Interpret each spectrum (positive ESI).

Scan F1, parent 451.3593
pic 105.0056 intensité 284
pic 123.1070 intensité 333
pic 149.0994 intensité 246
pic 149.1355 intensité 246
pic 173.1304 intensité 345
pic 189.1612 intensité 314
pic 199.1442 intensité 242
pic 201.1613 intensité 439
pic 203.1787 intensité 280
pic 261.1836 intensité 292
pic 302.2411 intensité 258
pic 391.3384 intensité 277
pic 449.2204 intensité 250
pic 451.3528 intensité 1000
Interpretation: Precursor loses C2H4O2 to 391.3384. Ion formula C31H47O2+; adduct and structure open. A better scan would help confirm this. Much of the strong signal is not assigned to this ion. Retention 7.9 min.

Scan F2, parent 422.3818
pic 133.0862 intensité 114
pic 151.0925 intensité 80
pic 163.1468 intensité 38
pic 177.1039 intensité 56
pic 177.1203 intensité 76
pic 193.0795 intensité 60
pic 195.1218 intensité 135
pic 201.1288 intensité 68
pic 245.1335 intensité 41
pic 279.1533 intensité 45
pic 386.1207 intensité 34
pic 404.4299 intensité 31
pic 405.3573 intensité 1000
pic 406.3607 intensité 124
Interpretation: Precursor loses NH3 to 405.3573. Best ion formula, uncertain: C23H52NO5+. A better scan would help confirm this. Retention 7.6 min.
Possible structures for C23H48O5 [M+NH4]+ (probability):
  2-[2-[2-(2-pentadecoxyethoxy)ethoxy]ethoxy]ethanol, CCCCCCCCCCCCCCCOCCOCCOCCOCCO (24%)
  not listed (76%)

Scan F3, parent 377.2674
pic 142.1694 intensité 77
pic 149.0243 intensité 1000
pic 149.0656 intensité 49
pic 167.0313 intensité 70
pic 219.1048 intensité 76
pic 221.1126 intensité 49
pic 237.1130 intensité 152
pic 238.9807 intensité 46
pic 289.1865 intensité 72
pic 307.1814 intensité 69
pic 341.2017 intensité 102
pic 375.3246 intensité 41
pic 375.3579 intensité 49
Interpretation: C23H37O4+; most likely C23H36O4 as [M+H]+. No structure assigned. Likely class: Benzene and substituted derivatives. A better scan would help confirm this. Retention 8.1 min.
Possible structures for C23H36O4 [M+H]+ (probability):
  1-O-decyl 4-O-(3-methylbutyl) benzene-1,4-dicarboxylate, CCCCCCCCCCOC(=O)c1ccc(C(=O)OCCC(C)C)cc1 (8%)
  4-O-decan-2-yl 1-O-pentyl benzene-1,4-dicarboxylate, CCCCCCCCC(C)OC(=O)c1ccc(C(=O)OCCCCC)cc1 (4%)
  4-O-decyl 1-O-pentyl benzene-1,4-dicarboxylate, CCCCCCCCCCOC(=O)c1ccc(C(=O)OCCCCC)cc1 (4%)
  2-O-decan-2-yl 1-O-pentyl benzene-1,2-dicarboxylate, CCCCCCCCC(C)OC(=O)c1ccccc1C(=O)OCCCCC (4%)
  not listed (80%)

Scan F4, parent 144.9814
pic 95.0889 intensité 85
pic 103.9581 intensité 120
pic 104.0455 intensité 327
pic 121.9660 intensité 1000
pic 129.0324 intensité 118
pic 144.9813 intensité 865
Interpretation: C2H7ClO3P+; most likely C2H6ClO3P as [M+H]+. No structure assigned. Much of the strong signal is not assigned to this ion. Retention 9.0 min.

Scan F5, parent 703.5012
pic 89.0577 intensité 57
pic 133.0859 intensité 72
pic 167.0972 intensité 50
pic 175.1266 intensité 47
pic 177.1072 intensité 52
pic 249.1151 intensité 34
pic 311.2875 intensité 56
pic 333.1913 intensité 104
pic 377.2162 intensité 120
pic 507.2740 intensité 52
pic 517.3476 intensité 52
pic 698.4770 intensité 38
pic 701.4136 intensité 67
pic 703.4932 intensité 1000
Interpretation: Best ion formula, uncertain: C36H72NaO11+. This ion alone may not settle the call. Retention 8.0 min.

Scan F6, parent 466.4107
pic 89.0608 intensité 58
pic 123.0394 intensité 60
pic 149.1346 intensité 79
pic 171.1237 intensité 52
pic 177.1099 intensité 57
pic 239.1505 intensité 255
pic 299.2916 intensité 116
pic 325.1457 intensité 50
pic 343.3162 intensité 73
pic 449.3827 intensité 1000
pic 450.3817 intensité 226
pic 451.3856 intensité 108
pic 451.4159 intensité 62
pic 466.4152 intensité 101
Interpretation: Precursor loses NH3 to 449.3827. Best ion formula, uncertain: C25H56NO6+. This ion alone may not settle the call. Retention 7.6 min.

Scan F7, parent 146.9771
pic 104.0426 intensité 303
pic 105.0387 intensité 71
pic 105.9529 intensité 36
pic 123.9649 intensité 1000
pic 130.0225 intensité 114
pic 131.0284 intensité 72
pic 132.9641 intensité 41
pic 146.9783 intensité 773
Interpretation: Likely inorganic or metal-containing ion. A better scan would help confirm this. Retention 9.1 min.

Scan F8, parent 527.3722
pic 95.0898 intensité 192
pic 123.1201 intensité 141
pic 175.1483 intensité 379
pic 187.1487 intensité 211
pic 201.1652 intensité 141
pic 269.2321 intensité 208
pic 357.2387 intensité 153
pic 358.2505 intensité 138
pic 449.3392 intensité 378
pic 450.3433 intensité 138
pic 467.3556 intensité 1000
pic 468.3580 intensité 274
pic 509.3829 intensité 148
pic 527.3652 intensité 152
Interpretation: Best ion formula, uncertain: C33H51O5+. A better scan would help confirm this. Retention 7.8 min.

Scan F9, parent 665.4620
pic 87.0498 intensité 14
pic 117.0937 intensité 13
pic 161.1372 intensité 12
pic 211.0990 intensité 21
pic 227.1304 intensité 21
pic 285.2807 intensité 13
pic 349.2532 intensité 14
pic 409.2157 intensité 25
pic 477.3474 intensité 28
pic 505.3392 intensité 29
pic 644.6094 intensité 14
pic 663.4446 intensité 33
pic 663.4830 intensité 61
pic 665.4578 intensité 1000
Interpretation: Best ion formula, uncertain: C36H66NaO9+. This ion alone may not settle the call. Retention 8.2 min.

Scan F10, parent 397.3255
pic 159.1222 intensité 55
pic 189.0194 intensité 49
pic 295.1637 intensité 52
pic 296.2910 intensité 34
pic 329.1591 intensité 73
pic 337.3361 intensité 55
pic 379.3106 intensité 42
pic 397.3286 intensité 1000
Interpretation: Best ion formula, uncertain: C22H46NaO4+. This ion alone may not settle the call. Retention 7.9 min.

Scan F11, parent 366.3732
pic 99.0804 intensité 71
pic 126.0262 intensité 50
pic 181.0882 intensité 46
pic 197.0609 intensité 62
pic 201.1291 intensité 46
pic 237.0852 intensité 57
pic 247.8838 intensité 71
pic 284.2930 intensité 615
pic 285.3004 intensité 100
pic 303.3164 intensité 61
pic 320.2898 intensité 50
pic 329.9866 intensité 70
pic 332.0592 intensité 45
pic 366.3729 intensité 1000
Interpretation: Best ion formula, uncertain: C24H48NO+. Retention 8.6 min.
Possible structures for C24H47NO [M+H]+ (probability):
  N-cyclohexyloctadecanamide, CCCCCCCCCCCCCCCCCC(=O)NC1CCCCC1 (17%)
  N-(3-ethylcyclobutyl)octadecanamide, CCCCCCCCCCCCCCCCCC(=O)NC1CC(CC)C1 (3%)
  not listed (80%)

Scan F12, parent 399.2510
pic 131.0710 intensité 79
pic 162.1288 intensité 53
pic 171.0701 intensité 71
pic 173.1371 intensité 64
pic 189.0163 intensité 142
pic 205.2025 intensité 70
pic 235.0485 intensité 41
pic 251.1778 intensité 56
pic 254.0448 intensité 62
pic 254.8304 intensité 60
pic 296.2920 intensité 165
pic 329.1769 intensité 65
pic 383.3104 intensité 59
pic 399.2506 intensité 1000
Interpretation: Best ion formula, uncertain: C23H36NaO4+. A better scan would help confirm this. Retention 8.0 min.

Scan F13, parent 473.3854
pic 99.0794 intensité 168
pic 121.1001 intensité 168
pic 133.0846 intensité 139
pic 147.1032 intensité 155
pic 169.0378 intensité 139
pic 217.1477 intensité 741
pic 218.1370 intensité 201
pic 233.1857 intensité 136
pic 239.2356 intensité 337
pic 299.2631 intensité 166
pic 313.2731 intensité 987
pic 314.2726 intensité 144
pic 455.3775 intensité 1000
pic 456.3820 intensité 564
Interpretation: Best ion formula, uncertain: C27H53O6+. A better scan would help confirm this. Retention 7.7 min.

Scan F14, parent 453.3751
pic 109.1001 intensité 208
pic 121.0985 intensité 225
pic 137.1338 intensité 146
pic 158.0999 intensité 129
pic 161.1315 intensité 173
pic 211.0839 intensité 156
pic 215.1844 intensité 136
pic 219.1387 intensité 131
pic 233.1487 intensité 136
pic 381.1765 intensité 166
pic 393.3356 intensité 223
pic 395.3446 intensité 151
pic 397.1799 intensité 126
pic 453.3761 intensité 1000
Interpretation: Ion formula C31H49O2+; adduct and structure open. A better scan would help confirm this. Retention 8.8 min.

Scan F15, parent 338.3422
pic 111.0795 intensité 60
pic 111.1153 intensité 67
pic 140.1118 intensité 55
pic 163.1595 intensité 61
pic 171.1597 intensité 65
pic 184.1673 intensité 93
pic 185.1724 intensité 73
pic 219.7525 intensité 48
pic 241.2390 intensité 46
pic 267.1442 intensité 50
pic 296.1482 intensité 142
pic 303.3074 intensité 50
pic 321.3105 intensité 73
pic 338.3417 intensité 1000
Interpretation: Best ion formula, uncertain: C22H44NO+. Retention 8.3 min.

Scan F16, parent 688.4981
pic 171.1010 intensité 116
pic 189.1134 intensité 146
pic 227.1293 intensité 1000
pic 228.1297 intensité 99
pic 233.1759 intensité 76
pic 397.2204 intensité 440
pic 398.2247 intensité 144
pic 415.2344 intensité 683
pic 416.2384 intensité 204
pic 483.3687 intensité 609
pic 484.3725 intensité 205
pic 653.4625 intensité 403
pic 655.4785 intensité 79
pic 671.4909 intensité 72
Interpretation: Precursor loses H2O + NH3 to 653.4625. Best ion formula, uncertain: C37H70NO10+. Retention 8.1 min.

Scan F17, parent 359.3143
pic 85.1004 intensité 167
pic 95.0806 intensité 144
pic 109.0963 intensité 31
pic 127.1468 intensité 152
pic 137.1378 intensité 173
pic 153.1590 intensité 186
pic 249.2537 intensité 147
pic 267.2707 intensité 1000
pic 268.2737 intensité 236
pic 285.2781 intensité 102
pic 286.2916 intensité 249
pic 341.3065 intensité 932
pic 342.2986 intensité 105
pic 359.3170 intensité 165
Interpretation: Ion formula C21H43O4+; adduct and structure open. A better scan would help confirm this. Retention 7.7 min.

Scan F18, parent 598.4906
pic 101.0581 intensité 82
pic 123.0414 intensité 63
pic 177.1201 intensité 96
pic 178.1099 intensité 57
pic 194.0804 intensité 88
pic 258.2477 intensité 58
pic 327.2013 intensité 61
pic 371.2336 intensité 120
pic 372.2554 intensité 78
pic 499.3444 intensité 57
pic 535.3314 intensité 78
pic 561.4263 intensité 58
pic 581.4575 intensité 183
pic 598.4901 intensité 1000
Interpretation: Best ion formula, uncertain: C31H68NO9+. A better scan would help confirm this. Retention 7.5 min.

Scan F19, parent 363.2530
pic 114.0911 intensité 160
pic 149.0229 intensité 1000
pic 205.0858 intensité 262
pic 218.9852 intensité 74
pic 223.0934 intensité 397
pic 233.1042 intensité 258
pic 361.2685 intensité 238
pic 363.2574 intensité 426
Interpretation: Best ion formula, uncertain: C22H35O4+. Likely class: Benzene and substituted derivatives. Retention 7.9 min.
Possible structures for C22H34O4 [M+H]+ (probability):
  Butyl decyl phthalate, CCCCCCCCCCOC(=O)c1ccccc1C(=O)OCCCC (20%)
  1-O-butyl 2-O-decan-2-yl benzene-1,2-dicarboxylate, CCCCCCCCC(C)OC(=O)c1ccccc1C(=O)OCCCC (5%)
  Diheptyl phthalate, CCCCCCCOC(=O)c1ccccc1C(=O)OCCCCCCC (4%)
  Diisoheptyl phthalate, CC(C)CCCCOC(=O)c1ccccc1C(=O)OCCCCC(C)C (4%)
  not listed (67%)

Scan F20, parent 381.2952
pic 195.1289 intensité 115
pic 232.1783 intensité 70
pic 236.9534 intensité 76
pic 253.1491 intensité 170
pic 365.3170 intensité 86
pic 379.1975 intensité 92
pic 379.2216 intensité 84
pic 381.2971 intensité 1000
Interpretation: Best ion formula, uncertain: C21H42NaO4+. This ion alone may not settle the call. Retention 7.7 min.

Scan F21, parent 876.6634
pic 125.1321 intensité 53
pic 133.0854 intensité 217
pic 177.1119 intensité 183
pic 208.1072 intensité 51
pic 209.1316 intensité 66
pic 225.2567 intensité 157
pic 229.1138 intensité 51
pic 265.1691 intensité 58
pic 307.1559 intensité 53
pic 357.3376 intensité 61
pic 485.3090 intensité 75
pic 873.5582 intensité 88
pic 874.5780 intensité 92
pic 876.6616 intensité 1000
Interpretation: Best ion formula, uncertain: C44H94NO15+. A better scan would help confirm this. Retention 7.7 min.

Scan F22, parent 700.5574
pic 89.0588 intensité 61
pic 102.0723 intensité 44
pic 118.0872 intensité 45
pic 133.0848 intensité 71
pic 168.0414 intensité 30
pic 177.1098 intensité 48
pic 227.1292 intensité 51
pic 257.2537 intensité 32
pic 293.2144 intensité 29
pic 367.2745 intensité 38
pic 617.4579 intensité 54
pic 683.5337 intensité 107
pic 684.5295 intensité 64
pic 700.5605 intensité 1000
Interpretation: Precursor loses NH3 to 683.5337. Best ion formula, uncertain: C36H78NO11+. A better scan would help confirm this. Retention 7.7 min.

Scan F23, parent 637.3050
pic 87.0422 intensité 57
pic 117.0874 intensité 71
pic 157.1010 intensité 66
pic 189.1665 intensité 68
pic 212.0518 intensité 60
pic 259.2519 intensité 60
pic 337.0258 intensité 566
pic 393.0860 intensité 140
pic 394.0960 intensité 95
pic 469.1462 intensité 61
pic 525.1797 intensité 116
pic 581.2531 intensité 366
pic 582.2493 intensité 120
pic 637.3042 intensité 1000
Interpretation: Best ion formula, uncertain: C23H46N6NaO13+. A better scan would help confirm this. Retention 7.4 min.
Possible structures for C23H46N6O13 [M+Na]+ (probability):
  Neomycin, NCC1OC(OC2C(CO)OC(OC3C(O)C(N)CC(N)C3OC3OC(CN)C(O)C(O)C3N)C2O)C(N)C(O)C1O (16%)
  not listed (84%)

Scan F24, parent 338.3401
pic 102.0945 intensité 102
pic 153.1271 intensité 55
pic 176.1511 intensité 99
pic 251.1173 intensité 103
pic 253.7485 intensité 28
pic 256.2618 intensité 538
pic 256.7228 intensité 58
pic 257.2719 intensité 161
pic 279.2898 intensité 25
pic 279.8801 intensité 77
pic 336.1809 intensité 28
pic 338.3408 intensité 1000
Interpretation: Tentatively N-cyclohexylhexadecanamide, CCCCCCCCCCCCCCCC(=O)NC1CCCCC1 or a related isomer (C22H43NO, [M+H]+). A better scan would help confirm this. Retention 8.2 min.
Possible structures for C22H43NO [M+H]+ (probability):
  N-cyclohexylhexadecanamide, CCCCCCCCCCCCCCCC(=O)NC1CCCCC1 (67%)
  not listed (33%)

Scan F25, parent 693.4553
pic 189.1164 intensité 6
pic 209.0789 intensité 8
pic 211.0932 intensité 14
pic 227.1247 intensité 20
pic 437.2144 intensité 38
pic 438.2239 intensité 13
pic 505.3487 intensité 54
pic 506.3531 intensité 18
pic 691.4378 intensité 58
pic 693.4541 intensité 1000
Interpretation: Ion formula C37H66NaO10+; adduct and structure open. Retention 8.1 min.

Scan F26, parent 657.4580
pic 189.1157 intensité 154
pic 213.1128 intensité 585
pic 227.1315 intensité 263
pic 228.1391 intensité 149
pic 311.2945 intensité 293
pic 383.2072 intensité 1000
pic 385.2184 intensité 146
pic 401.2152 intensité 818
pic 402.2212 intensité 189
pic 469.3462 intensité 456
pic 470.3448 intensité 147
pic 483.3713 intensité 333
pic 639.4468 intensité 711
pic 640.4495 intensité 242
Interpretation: Precursor loses H2O to 639.4468. Best ion formula, uncertain: C36H65O10+. Retention 8.0 min.

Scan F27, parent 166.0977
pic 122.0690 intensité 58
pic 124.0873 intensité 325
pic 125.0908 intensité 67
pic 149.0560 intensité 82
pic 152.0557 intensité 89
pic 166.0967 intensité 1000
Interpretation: Precursor loses C2H2O to 124.0873. Best ion formula, uncertain: C8H12N3O+. Retention 8.2 min.

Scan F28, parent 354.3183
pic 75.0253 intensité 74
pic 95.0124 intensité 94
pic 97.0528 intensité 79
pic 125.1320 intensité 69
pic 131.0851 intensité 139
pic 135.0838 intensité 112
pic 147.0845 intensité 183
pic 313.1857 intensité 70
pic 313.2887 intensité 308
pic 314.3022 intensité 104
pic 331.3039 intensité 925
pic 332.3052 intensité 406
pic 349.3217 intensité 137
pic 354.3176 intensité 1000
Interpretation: By mass alone: 131.0851 C10H11+, 125.1320 C9H17+, 95.0124 C5H3O2+. No formula scored well. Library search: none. Retention 7.6 min.

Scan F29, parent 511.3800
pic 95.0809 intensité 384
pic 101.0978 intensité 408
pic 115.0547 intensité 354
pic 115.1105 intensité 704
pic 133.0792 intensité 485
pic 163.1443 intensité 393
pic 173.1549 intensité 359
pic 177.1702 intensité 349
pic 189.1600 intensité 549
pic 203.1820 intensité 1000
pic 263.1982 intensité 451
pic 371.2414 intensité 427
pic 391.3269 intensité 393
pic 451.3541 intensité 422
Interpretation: Best ion formula, uncertain: C33H51O4+. A better scan would help confirm this. Much of the strong signal is not assigned to this ion. Retention 7.9 min.

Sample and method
Species: Homo sapiens
Mass spectrometer: maXis
Preparation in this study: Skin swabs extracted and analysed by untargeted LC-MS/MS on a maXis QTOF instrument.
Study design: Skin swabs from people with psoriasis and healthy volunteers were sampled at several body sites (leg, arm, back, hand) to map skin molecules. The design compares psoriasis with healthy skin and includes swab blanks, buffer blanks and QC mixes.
Clinical group: healthy
Material: skin swab
Title: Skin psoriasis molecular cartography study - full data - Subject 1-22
